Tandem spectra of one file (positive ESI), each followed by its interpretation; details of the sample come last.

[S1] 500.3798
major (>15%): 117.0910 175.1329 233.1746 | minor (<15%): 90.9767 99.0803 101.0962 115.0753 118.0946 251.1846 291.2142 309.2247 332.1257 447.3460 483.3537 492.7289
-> [M+NH4]+ of C24H50O9, probably PPG (8), CC(O)COC(C)COC(C)COC(C)COC(C)COC(C)COC(C)COC(C)CO. RT 7.7 min.
Chance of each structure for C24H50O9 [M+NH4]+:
- PPG (8), CC(O)COC(C)COC(C)COC(C)COC(C)COC(C)COC(C)COC(C)CO: 77%
- OCCCOCCCOCCCOCCCOCCCOCCCOCCCOCCCO: 5%
- CC(O)COC(C)COC(C)COC(C)COCC(C)OCC(C)OCC(C)OCC(C)O: 4%
- other: 14%

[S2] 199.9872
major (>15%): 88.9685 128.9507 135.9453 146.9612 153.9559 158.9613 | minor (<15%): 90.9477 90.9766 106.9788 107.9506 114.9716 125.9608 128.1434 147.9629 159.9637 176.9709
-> Reads as inorganic or metal-containing ion. RT 7.5 min.

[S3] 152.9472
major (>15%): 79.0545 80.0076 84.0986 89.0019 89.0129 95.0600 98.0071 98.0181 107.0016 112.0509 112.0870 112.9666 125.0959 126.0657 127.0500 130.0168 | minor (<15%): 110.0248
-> Unassigned. RT 7.7 min.

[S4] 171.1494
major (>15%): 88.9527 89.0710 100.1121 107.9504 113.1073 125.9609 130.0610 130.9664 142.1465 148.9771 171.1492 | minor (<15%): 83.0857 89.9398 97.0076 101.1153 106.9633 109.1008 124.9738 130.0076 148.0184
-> C9H19N2O+; most likely C9H18N2O as [M+H]+. No structure assigned. Some main peaks are unassigned, so the spectrum may be mixed. RT 7.8 min.

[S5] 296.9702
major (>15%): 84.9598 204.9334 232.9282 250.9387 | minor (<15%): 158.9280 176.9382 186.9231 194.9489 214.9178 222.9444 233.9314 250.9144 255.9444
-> Reads as inorganic or metal-containing ion. RT 7.4 min.

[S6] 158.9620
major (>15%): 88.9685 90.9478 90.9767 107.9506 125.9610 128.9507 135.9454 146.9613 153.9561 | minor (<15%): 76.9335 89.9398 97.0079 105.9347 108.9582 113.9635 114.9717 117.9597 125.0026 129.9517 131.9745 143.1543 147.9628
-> Reads as inorganic or metal-containing ion. RT 7.8 min.

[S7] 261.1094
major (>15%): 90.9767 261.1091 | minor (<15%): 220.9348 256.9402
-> Reads as inorganic or metal-containing ion. RT 7.6 min.

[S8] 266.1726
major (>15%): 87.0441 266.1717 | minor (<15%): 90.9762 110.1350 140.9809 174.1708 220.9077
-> The ion is C13H25NNaO3+. Another ion of the same compound would help confirm this. RT 7.4 min.

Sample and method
Instrument: Q Exactive
Method: positive mode
Run type: blank
Project: Marine DOM Hawaii K-Bay Survey
MassIVE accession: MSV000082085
